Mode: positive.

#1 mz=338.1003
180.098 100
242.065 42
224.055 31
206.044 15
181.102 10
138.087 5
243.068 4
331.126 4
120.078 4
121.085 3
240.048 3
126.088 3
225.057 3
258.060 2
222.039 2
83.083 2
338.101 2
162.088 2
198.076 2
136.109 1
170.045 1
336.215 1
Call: Formula candidates: C14H16N3O7+, score 0.10. Retention time: 5.4 min.

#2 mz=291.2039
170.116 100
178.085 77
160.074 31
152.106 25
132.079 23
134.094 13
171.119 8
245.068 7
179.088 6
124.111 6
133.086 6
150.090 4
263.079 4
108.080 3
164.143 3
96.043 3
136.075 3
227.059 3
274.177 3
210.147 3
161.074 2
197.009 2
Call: Ion formula probably C17H27N2O2+. This scan alone may not settle the call. Retention time: 3.5 min.
Annotated peaks: 178.085 C10H12NO2+; 170.116 C9H16NO2+; 160.074 C10H10NO+; 152.106 C9H14NO+; 150.090 C9H12NO+; 132.079 C9H10N+; 124.111 C8H14N+

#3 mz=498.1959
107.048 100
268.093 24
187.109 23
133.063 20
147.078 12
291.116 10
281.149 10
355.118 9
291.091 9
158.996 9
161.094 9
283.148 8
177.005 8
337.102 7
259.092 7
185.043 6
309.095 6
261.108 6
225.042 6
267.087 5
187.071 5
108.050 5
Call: Ion formula probably C23H32NO11+. Retention time: 3.6 min.
Annotated peaks: 355.118 C20H19O6+; 309.095 C15H17O7+; 291.091 C8H19O11+; 283.148 C22H19+; 267.087 C13H15O6+; 185.043 C8H9O5+; 107.048 C7H7O+

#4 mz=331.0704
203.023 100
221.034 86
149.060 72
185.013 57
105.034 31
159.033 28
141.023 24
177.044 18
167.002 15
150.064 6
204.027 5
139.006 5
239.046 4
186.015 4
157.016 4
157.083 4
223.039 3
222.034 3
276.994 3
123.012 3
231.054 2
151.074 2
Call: Formula candidates: C11H15N4O6S+, score 0.12. Mass differences fit C6H10O4 to 185.013. Retention time: 0.7 min.

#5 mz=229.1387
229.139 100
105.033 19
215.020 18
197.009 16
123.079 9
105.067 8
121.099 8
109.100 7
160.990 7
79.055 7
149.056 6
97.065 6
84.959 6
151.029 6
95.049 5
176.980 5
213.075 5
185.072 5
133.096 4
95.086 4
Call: Fragments with one fitting formula: 79.055 C6H7+. Retention time: 3.6 min.

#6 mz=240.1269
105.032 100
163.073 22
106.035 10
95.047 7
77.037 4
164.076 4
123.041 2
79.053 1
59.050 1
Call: Formula candidates: C12H19ClN3+, score 0.22. Retention time: 4.6 min.

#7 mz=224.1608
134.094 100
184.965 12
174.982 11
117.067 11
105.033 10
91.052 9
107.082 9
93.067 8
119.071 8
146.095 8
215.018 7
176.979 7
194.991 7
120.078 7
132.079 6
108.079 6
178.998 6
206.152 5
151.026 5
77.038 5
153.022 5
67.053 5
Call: Formula candidates: C8H22N3O4+, score 0.58. Top candidate: [M+H]+ of C8H21N3O4. If C8H22N3O4+: peaks explained: 206.152 C8H20N3O3+, 120.078 C3H10N3O2+, 119.071 C5H11O3+, 117.067 C4H9N2O2+, 108.079 C7H10N+, 107.082 C3H11N2O2+, 105.033 C7H5O+, 93.067 C2H9N2O2+, 91.052 C2H7N2O2+, 77.038 C6H5+, 67.053 C5H7+. Retention time: 4.6 min.

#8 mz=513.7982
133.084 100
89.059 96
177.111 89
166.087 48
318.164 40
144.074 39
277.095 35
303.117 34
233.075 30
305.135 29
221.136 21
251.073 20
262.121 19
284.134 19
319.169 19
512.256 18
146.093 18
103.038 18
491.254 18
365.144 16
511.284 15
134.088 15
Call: Fragments with one fitting formula: 103.038 C4H7O3+, 89.059 C4H9O2+. Possible markers: 89.059 (polyethylene glycol unit). Retention time: 3.9 min.

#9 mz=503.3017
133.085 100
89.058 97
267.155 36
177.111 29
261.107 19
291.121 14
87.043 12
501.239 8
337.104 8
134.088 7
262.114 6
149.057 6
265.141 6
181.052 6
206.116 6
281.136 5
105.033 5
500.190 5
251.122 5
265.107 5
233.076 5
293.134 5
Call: Likely undecaethylene glycol, OCCOCCOCCOCCOCCOCCOCCOCCOCCOCCOCCO (C22H46O12, [M+H]+). Likely class: Organooxygen compounds. This scan alone may not settle the call. Retention time: 3.2 min.
Annotated peaks: 265.141 C15H21O4+; 265.107 C14H17O5+; 177.111 C8H17O4+; 133.085 C6H13O3+; 105.033 C7H5O+; 89.058 C4H9O2+; 87.043 C4H7O2+
Chance of each structure for C22H46O12 [M+H]+: undecaethylene glycol, OCCOCCOCCOCCOCCOCCOCCOCCOCCOCCOCCO: 0.84; none of these: 0.16

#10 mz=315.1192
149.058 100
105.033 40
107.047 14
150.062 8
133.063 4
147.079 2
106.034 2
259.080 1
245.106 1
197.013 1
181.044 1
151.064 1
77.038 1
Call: Likely Diethylene glycol dibenzoate, O=C(OCCOCCOC(=O)c1ccccc1)c1ccccc1 (C18H18O5, [M+H]+). This scan alone may not settle the call. Retention time: 3.9 min.
Annotated peaks: 149.058 C9H9O2+; 133.063 C9H9O+; 105.033 C7H5O+ benzoyl
Chance of each structure for C18H18O5 [M+H]+: Diethylene glycol dibenzoate, O=C(OCCOCCOC(=O)c1ccccc1)c1ccccc1: 0.77; none of these: 0.23

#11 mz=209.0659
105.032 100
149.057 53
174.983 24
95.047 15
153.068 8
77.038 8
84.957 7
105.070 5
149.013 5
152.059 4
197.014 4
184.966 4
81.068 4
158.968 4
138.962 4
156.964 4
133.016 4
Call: Formula candidates: C8H9N4O3+, score 0.36. Retention time: 4.6 min.

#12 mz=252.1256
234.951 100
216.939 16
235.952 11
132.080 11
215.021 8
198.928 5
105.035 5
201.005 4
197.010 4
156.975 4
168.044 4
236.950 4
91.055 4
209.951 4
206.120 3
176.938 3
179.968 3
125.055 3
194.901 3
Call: Reads as inorganic or metal-containing ion. Retention time: 2.3 min.

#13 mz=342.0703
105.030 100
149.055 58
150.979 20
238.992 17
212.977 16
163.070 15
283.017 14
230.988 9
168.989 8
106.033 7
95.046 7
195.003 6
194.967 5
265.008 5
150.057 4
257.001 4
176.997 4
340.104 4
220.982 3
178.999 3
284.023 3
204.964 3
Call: Formula candidates: C9H17N3O9P+, score 0.10. Retention time: 6.0 min.

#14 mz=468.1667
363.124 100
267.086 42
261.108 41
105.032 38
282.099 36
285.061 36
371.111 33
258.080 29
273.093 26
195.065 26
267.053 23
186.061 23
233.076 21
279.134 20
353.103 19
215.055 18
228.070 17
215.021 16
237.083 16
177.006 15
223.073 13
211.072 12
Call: Likely calcium adduct ion: CaC18H36O9S+. Retention time: 3.7 min.

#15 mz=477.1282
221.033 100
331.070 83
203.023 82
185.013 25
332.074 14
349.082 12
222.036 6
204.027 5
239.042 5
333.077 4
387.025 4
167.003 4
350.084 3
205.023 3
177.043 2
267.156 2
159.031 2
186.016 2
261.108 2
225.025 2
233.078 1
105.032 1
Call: Reads as metal adduct ion. Retention time: 0.8 min.

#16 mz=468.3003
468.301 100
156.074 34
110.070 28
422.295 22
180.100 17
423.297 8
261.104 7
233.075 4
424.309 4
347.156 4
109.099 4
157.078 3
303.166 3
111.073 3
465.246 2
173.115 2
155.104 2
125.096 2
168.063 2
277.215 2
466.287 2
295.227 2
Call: Mass differences fit CO2 to 424.309, CH2O2 to 422.295. Retention time: 4.0 min.

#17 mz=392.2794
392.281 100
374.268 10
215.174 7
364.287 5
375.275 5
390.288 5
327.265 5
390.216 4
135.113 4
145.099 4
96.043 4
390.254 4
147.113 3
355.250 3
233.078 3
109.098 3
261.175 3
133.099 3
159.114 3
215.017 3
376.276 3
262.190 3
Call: Ion formula probably C23H38NO4+. Retention time: 5.3 min.

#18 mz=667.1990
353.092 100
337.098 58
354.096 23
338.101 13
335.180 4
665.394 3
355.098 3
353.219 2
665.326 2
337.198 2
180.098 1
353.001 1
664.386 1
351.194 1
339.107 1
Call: Formula candidates: C29H35N2O16+, score 0.13. Retention time: 5.2 min.

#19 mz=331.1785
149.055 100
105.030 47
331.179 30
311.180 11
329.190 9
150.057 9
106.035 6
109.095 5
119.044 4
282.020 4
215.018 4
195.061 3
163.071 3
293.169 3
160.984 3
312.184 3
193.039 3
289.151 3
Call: Formula candidates: C15H28N2O4P+, score 0.22. Retention time: 6.4 min.

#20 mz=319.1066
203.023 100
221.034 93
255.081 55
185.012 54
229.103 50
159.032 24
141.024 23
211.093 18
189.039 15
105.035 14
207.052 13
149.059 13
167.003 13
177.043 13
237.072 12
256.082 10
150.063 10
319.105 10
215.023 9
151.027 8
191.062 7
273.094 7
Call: Formula candidates: C11H19N4O5S+, score 0.21. Retention time: 0.7 min.

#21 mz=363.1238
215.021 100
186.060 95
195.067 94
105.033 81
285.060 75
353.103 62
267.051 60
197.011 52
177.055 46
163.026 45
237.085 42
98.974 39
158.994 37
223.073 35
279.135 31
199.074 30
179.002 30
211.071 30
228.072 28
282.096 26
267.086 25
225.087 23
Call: Likely calcium adduct ion: CaC18H27O3S+. Retention time: 3.7 min.

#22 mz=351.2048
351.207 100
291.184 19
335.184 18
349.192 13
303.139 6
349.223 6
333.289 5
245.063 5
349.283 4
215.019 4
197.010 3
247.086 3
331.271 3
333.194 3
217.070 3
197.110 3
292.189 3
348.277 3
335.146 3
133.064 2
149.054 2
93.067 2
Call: Mass differences fit H2O to 333.194, C2H4O2 to 291.184. Retention time: 5.5 min.

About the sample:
Organism: Homo sapiens
Instrument: impact
Study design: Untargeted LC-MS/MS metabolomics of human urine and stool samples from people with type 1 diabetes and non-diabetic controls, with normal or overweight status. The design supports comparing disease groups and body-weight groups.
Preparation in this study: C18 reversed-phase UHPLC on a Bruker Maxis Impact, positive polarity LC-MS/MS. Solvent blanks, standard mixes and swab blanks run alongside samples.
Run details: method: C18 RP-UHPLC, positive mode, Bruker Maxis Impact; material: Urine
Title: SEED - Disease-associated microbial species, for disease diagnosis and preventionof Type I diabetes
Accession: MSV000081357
